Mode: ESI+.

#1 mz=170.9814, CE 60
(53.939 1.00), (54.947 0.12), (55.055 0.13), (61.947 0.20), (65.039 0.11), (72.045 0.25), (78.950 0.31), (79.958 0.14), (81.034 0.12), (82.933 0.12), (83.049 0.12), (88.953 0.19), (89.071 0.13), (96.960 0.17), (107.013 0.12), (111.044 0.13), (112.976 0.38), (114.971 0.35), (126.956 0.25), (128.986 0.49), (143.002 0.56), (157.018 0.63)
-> Reads as inorganic or metal-containing ion. The spectrum may be mixed. It comes off at 14.6 min.

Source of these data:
Mass spectrometer: Thermo Q Exactive Orbitrap
Material: cytokinins mix
Run type: standard
Method: positive mode
This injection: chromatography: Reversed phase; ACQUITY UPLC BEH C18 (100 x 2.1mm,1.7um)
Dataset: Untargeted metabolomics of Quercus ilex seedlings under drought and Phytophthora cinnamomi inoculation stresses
